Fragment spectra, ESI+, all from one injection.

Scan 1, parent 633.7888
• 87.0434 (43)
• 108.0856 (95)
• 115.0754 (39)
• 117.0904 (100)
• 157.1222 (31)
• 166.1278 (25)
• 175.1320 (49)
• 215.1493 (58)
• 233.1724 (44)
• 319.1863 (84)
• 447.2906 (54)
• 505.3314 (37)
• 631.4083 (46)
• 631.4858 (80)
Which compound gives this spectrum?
Small ions: 117.0904 C6H13O2+, 87.0434 C4H7O2+. RT = 587 s

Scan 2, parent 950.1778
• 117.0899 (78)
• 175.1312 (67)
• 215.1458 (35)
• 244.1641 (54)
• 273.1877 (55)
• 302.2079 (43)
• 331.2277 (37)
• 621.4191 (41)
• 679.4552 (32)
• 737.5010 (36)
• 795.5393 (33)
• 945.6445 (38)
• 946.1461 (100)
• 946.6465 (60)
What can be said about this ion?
No confident match or formula. RT = 587 s

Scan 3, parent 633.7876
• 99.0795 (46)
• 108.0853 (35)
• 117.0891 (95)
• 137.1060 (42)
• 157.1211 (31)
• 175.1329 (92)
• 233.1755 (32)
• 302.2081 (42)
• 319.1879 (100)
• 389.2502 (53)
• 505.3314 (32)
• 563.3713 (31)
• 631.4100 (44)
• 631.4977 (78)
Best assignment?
Small ions: 157.1211 C9H17O2+, 137.1060 C8H13N2+. RT = 588 s

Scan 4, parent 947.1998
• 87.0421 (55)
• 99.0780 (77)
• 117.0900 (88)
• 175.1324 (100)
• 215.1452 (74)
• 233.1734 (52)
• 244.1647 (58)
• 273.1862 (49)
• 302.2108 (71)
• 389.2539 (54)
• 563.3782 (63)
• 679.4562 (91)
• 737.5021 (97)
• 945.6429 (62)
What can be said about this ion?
Unknown. RT = 590 s

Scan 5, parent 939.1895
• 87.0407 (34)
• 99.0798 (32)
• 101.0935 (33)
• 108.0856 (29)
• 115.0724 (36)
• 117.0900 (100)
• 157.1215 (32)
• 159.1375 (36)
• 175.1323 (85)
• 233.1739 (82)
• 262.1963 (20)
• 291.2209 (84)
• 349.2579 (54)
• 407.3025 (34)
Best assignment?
Small ions: 159.1375 C9H19O2+, 157.1215 C9H17O2+, 99.0798 C6H11O+. RT = 591 s

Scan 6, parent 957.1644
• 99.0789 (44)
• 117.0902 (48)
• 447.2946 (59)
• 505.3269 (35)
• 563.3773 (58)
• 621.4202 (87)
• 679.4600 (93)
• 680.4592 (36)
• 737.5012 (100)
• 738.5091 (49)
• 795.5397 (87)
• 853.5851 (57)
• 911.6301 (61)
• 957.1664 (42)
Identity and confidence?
Small ions: 117.0902 C6H13O2+. RT = 591 s

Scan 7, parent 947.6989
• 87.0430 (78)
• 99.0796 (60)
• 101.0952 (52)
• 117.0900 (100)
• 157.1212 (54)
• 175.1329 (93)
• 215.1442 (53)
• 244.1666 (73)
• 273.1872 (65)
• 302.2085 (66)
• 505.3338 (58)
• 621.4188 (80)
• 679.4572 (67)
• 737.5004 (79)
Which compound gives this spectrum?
Small ions: 157.1212 C9H17O2+, 87.0430 C4H7O2+. RT = 592 s

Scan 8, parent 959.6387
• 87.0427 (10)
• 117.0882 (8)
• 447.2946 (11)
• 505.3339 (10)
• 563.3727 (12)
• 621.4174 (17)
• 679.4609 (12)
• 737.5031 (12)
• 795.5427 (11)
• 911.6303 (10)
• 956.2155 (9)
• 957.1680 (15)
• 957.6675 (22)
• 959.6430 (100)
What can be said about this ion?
Mass differences fit CH4S to 911.6303. Small ions: 87.0427 C4H7O2+. RT = 592 s

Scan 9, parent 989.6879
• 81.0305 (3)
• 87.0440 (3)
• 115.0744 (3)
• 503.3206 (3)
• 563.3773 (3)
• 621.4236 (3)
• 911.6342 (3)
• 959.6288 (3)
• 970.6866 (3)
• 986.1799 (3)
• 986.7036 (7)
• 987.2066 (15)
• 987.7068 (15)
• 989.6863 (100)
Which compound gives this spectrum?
Mass differences fit C6H6 to 911.6342. Small ions: 87.0440 C4H7O2+. RT = 596 s

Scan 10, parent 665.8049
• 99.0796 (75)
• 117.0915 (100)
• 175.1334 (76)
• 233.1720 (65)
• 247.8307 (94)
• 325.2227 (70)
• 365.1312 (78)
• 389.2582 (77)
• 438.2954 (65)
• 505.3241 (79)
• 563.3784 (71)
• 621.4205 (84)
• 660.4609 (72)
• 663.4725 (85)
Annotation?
Reads as inorganic or metal-containing ion. A better scan would help confirm this. RT = 597 s

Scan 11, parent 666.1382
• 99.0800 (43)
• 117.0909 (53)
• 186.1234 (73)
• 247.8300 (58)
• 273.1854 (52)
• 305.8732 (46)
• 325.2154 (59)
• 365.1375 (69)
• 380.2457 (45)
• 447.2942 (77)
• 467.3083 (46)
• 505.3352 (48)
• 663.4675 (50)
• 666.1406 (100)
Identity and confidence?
Reads as inorganic or metal-containing ion. A better scan would help confirm this. RT = 598 s

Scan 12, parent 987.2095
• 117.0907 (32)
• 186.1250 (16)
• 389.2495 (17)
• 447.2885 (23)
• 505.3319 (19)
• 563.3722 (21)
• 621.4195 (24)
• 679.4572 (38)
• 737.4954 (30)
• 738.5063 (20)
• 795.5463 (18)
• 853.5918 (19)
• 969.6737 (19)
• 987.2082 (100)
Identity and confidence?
Small ions: 117.0907 C6H13O2+. RT = 599 s

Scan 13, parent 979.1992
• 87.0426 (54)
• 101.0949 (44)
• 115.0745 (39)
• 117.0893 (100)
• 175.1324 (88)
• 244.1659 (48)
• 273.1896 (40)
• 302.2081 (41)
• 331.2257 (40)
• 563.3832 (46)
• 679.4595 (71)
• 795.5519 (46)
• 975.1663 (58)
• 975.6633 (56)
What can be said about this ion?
Small ions: 115.0745 C6H11O2+, 87.0426 C4H7O2+. RT = 603 s

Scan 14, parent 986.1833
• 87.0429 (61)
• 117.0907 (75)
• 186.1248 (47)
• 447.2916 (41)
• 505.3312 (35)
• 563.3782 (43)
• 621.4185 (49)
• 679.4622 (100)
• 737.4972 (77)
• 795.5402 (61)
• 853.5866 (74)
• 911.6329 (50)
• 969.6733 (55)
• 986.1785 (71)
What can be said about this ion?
Small ions: 117.0907 C6H13O2+, 87.0429 C4H7O2+. RT = 603 s

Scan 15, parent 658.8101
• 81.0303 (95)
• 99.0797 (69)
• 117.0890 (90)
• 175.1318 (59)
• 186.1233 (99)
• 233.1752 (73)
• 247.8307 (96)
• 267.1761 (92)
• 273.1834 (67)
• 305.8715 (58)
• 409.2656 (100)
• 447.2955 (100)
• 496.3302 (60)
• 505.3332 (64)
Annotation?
Small ions: 99.0797 C6H11O+. RT = 606 s

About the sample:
Source: Homo sapiens
Instrument: maXis
Study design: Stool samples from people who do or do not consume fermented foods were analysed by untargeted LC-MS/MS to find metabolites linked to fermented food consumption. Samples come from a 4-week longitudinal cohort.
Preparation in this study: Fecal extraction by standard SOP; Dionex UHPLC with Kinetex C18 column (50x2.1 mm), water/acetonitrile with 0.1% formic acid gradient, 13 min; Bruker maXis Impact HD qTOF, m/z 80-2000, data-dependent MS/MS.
Material: feces
Title: Danone fermentation study
Keywords: fecal, fermentation, fermented foods
